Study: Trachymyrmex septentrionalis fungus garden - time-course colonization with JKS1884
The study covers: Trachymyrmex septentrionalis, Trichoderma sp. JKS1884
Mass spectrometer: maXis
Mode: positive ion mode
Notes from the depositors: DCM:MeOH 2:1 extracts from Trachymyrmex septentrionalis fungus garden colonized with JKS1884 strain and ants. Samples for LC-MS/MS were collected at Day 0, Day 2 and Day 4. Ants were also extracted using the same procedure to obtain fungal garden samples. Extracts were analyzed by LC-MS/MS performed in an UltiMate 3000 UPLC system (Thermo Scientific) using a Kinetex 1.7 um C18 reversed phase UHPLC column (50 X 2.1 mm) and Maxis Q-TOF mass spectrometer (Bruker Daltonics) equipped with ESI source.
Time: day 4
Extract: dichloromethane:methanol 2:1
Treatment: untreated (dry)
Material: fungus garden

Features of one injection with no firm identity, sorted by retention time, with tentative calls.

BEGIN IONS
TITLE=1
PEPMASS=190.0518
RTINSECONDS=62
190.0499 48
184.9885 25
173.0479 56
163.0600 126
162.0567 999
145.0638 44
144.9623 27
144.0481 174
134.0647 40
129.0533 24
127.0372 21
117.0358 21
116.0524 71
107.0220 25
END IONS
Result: Tentative composition C7H12NO3S+. This spectrum alone may not be enough to confirm it.

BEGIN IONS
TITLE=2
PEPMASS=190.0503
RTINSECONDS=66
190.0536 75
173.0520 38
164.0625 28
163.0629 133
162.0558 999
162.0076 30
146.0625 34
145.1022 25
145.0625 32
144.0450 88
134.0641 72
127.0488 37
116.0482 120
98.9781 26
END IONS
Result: C10H8NO3+; most likely C10H7NO3 as [M+H]+. No structure assigned. A better scan would help confirm this.
Ranked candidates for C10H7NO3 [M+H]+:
  Kynurenic acid, O=C(O)c1cc(=O)c2ccccc2[nH]1, p=0.23
  8-hydroxy-2-quinolinecarboxylic acid, O=C(O)c1ccc2cccc(O)c2n1, p=0.06
  none of these, p=0.71
Peak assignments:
  m/z 162.0558 C9H8NO2+ loss of CO
  m/z 144.0450 C9H6NO+ loss of CH2O2

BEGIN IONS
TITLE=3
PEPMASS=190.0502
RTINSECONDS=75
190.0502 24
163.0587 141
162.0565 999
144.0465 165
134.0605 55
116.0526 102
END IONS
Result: Tentative composition C10H8NO3+. A better scan would help confirm this.
Ranked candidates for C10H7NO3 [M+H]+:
  Kynurenic acid, O=C(O)c1cc(=O)c2ccccc2[nH]1, p=0.15
  8-hydroxy-2-quinolinecarboxylic acid, O=C(O)c1ccc2cccc(O)c2n1, p=0.04
  none of these, p=0.81
Peak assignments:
  m/z 190.0502 C10H8NO3+ (precursor)
  m/z 162.0565 C9H8NO2+ loss of CO
  m/z 134.0605 C8H8NO+ loss of C2O2

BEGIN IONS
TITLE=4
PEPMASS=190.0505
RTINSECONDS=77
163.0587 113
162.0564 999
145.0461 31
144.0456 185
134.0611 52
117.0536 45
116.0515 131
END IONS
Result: Likely Kynurenic acid, O=C(O)c1cc(=O)c2ccccc2[nH]1 (C10H7NO3, [M+H]+). Class: Quinolines and derivatives.
Ranked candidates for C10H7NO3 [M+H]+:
  Kynurenic acid, O=C(O)c1cc(=O)c2ccccc2[nH]1, p=0.80
  8-hydroxy-2-quinolinecarboxylic acid, O=C(O)c1ccc2cccc(O)c2n1, p=0.05
  none of these, p=0.15
Peak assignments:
  m/z 162.0564 C9H8NO2+ loss of CO
  m/z 144.0456 C9H6NO+ loss of CH2O2
  m/z 134.0611 C8H8NO+ loss of C2O2

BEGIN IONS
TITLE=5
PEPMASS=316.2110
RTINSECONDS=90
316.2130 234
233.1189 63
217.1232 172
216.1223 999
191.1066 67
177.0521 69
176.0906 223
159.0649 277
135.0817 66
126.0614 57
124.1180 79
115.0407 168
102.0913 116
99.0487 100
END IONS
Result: The ion is C16H30NO5+. A better scan would help confirm this.

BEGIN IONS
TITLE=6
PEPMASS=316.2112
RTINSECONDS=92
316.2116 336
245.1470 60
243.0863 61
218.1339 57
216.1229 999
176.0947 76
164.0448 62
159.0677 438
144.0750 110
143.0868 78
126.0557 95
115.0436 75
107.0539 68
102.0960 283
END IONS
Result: C16H30NO5+; most likely C16H29NO5 as [M+H]+. No structure assigned.
Ranked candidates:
  COC(=O)CCC(=O)OCCN1C(C)(C)CC(O)CC1(C)C as [M+H]+, p=0.37
  C=C(CC(=O)OC)OOCCN1C(C)(C)CC(O)CC1(C)C as [M+H]+, p=0.21
  Artemether, COC1OC2OC3(C)CCC4C(C)CCC(C1C)C24OO3 as [M+NH4]+, p=0.07
  COC(=O)CCC(=O)OCCN1C(C)(C)CCC(O)C1(C)C as [M+H]+, p=0.07
  none of these, p=0.28
Peak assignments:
  m/z 316.2116 C16H30NO5+ (precursor)
  m/z 216.1229 C10H18NO4+ loss of C6H12O
  m/z 159.0677 C10H9NO+•
  m/z 143.0868 C11H11+ loss of C5H19NO5
  m/z 126.0557 C6H8NO2+ loss of C10H22O3

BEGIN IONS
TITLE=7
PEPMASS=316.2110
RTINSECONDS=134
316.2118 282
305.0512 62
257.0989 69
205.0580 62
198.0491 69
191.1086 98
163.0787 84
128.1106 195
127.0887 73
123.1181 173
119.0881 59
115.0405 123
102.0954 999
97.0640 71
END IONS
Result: The ion is C16H30NO5+. A better scan would help confirm this. Some main peaks are unassigned, so the spectrum may be mixed.

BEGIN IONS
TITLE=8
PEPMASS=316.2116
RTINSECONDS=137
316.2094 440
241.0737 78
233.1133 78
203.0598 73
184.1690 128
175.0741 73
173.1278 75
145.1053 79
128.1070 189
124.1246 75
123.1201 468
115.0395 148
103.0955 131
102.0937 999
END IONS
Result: Tentative composition C16H30NO5+. A better scan would help confirm this. Some main peaks are unassigned, so the spectrum may be mixed.

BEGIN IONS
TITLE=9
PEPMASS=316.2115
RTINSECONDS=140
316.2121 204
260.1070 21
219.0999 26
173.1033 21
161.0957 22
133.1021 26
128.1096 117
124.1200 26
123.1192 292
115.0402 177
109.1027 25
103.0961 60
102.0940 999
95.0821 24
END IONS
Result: Tentative composition C16H30NO5+. A better scan would help confirm this. Some main peaks are unassigned, so the spectrum may be mixed.

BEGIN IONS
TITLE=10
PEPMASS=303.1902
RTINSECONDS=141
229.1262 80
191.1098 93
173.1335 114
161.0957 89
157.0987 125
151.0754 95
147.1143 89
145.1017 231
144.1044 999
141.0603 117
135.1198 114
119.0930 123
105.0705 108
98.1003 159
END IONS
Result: Tentative composition C14H27N2O5+. A better scan would help confirm this. Some main peaks are unassigned, so the spectrum may be mixed.

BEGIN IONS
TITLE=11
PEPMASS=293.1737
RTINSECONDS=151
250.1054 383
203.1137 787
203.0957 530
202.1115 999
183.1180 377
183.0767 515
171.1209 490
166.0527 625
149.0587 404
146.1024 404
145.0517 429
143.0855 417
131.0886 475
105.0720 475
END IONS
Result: Mass differences fit C3H9NO2 to 202.1115. By mass alone: 143.0855 C11H11+. No formula scored well. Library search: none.

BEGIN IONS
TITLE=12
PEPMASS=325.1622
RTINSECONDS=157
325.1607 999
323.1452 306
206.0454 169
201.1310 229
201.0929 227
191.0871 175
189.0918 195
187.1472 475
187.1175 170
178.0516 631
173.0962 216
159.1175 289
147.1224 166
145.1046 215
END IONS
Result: By mass alone: 159.1175 C12H15+. No formula scored well. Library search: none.

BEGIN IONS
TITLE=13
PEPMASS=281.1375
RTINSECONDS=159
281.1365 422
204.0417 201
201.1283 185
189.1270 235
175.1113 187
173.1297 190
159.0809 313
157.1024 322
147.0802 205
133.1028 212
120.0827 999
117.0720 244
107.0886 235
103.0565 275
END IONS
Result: By mass alone: 157.1024 C12H13+. No formula scored well. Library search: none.

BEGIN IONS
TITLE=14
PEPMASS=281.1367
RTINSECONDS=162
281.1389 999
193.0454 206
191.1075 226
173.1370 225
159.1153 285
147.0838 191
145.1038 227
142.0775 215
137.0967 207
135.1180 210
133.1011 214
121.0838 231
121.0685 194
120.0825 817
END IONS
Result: By mass alone: 135.1180 C10H15+, 133.1011 C10H13+. No formula scored well. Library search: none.

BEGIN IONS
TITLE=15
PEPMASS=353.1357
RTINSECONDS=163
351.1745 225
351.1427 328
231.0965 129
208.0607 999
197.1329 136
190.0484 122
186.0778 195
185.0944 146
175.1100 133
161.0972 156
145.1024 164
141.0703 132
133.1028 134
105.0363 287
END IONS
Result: By mass alone: 145.1024 C11H13+, 141.0703 C11H9+, 133.1028 C10H13+. No formula scored well. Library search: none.

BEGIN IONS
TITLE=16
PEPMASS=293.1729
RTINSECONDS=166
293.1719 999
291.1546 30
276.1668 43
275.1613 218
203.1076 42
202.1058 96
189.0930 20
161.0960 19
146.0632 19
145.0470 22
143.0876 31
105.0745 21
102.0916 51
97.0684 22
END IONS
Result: No formula scored well. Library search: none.

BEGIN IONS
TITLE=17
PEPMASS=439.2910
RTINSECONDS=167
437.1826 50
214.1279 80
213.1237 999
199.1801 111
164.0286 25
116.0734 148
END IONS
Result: C22H39N4O5+; most likely C22H38N4O5 as [M+H]+. No structure assigned. Class: Polypeptides. A better scan would help confirm this.
Ranked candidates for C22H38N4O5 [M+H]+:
  CCC(C)C(N)C(=O)NC(CC(C)C)C(=O)N1CCCC1C(=O)N1CCCC1C(=O)O, p=0.13
  CCC(C)C(NC(=O)C(N)CC(C)C)C(=O)N1CCCC1C(=O)N1CCCC1C(=O)O (in silico), p=0.05
  CC(C)CC(N)C(=O)NC(CC(C)C)C(=O)N1CCCC1C(=O)N1CCCC1C(=O)O (in silico), p=0.04
  CCC(C)C(N)C(=O)NC(C(=O)N1CCCC1C(=O)N1CCCC1C(=O)O)C(C)CC (in silico), p=0.04
  none of these, p=0.74
Peak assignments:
  m/z 213.1237 C10H17N2O3+

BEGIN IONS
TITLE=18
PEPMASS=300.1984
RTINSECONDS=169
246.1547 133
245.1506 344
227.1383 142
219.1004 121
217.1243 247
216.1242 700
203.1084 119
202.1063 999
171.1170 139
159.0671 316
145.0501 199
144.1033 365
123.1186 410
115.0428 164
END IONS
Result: By mass alone: 144.1033 C7H14NO2+. No formula scored well. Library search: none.

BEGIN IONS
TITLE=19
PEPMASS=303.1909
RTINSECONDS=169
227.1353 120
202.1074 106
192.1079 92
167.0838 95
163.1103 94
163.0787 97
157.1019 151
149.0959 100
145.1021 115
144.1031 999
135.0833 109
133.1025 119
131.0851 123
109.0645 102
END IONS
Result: Tentative composition C14H27N2O5+. A better scan would help confirm this.
Peak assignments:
  m/z 202.1074 C9H16NO4+ loss of C5H11NO
  m/z 157.1019 C12H13+ loss of C2H14N2O5
  m/z 149.0959 C10H13O+ loss of C4H14N2O4
  m/z 145.1021 C11H13+ loss of C3H14N2O5
  m/z 144.1031 C7H14NO2+ loss of C7H13NO3
  m/z 133.1025 C10H13+ loss of C4H14N2O5
  m/z 131.0851 C10H11+ loss of C4H16N2O5
  m/z 109.0645 C7H9O+ loss of C7H18N2O4

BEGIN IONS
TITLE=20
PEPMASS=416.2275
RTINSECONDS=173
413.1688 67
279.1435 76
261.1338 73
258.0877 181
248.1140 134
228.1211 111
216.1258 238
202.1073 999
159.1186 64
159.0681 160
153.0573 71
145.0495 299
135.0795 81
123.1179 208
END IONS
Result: C20H34NO8+; most likely C20H33NO8 as [M+H]+. No structure assigned. A better scan would help confirm this.
Peak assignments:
  m/z 279.1435 C12H23O7+ loss of C8H11NO
  m/z 261.1338 C12H21O6+ loss of C8H13NO2
  m/z 248.1140 C10H18NO6+ loss of C10H16O2
  m/z 202.1073 C9H16NO4+
  m/z 159.1186 C12H15+
  m/z 159.0681 C10H9NO+•
  m/z 145.0495 C6H9O4+
  m/z 123.1179 C9H15+

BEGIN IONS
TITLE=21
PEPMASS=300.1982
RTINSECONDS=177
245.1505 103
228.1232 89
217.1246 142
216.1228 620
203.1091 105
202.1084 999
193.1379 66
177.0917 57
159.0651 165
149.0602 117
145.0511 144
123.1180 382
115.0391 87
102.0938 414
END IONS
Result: By mass alone: 123.1180 C9H15+. No formula scored well. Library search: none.

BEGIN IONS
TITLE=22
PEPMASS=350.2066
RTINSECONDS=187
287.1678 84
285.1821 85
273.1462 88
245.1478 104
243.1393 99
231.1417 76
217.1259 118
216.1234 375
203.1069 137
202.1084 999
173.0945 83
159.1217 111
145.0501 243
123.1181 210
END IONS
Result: Tentative composition C18H28N3O4+. A better scan would help confirm this.
Ranked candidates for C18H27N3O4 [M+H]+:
  Ala-Phe-Leu, CC(C)CC(NC(=O)C(Cc1ccccc1)NC(=O)C(C)N)C(=O)O, p=0.09
  Ala-Phe-Ile, CCC(C)C(NC(=O)C(Cc1ccccc1)NC(=O)C(C)N)C(=O)O, p=0.05
  none of these, p=0.86
Peak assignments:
  m/z 285.1821 C14H25N2O4+ loss of C4H3N
  m/z 243.1393 C16H19O2+ loss of C2H9N3O2
  m/z 216.1234 C10H18NO4+ loss of C8H10N2
  m/z 203.1069 C13H15O2+ loss of C5H13N3O2
  m/z 202.1084 C9H16NO4+ loss of C9H12N2
  m/z 145.0501 C6H9O4+
  m/z 123.1181 C9H15+

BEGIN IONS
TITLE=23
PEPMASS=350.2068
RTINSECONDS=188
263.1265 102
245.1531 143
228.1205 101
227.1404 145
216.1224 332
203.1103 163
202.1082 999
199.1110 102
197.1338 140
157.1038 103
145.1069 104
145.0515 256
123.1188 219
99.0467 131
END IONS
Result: Tentative composition C18H28N3O4+. A better scan would help confirm this.
Ranked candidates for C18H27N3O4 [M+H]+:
  Ala-Phe-Leu, CC(C)CC(NC(=O)C(Cc1ccccc1)NC(=O)C(C)N)C(=O)O, p=0.09
  Ala-Phe-Ile, CCC(C)C(NC(=O)C(Cc1ccccc1)NC(=O)C(C)N)C(=O)O, p=0.05
  none of these, p=0.86
Peak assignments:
  m/z 263.1265 C13H17N3O3+•
  m/z 245.1531 C14H19N3O+•
  m/z 227.1404 C11H19N2O3+ loss of C7H9NO
  m/z 202.1082 C9H16NO4+ loss of C9H12N2
  m/z 199.1110 C12H13N3+•
  m/z 197.1338 C15H17+ loss of C3H11N3O4

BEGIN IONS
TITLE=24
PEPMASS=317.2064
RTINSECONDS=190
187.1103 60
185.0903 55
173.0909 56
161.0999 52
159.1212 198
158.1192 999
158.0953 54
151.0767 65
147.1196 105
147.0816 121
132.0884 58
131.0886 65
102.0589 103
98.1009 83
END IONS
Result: Tentative composition C15H29N2O5+.
Peak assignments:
  m/z 158.1192 C8H16NO2+ loss of C7H13NO3
  m/z 151.0767 C9H11O2+ loss of C6H18N2O3
  m/z 147.0816 C10H11O+ loss of C5H18N2O4

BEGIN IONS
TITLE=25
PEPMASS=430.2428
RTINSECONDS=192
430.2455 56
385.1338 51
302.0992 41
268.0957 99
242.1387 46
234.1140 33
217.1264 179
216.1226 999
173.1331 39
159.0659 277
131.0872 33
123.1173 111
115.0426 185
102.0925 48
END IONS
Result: The ion is C21H36NO8+.

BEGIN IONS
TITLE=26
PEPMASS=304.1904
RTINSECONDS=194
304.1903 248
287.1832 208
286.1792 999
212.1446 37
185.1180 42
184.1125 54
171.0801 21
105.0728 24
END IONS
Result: Tentative composition C18H26NO3+. A better scan would help confirm this.

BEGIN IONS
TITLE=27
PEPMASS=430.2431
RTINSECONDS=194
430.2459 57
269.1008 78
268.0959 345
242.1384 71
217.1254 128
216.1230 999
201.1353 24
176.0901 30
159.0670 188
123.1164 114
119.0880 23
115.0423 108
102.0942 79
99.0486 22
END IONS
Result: Likely COC(=O)CCC(=O)OCCN1C(C)(C)CC(OC(=O)CCC(=O)OC)CC1(C)C (C21H35NO8, [M+H]+).
Ranked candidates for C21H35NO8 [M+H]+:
  COC(=O)CCC(=O)OCCN1C(C)(C)CC(OC(=O)CCC(=O)OC)CC1(C)C, p=0.75
  none of these, p=0.25
Peak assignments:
  m/z 430.2459 C21H36NO8+ (precursor)
  m/z 268.0959 C13H16O6+•
  m/z 242.1384 C12H20NO4+ loss of C9H16O4
  m/z 216.1230 C10H18NO4+
  m/z 159.0670 C7H11O4+
  m/z 123.1164 C9H15+
  m/z 115.0423 C8H5N+•

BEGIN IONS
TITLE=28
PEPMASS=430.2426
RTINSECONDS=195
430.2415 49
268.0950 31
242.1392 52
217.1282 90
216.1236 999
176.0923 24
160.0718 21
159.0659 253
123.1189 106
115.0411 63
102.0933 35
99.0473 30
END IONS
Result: Likely COC(=O)CCC(=O)OCCN1C(C)(C)CC(OC(=O)CCC(=O)OC)CC1(C)C (C21H35NO8, [M+H]+). Class: Carboxylic acids and derivatives.
Ranked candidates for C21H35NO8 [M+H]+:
  COC(=O)CCC(=O)OCCN1C(C)(C)CC(OC(=O)CCC(=O)OC)CC1(C)C, p=0.78
  none of these, p=0.22
Peak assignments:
  m/z 430.2415 C21H36NO8+ (precursor)
  m/z 242.1392 C12H20NO4+ loss of C9H16O4
  m/z 216.1236 C10H18NO4+
  m/z 159.0659 C7H11O4+

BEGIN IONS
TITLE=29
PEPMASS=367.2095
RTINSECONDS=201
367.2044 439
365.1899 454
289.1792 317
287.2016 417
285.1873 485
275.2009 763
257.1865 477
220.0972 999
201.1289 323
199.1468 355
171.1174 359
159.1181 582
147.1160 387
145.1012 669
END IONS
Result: Tentative composition C20H31O6+.
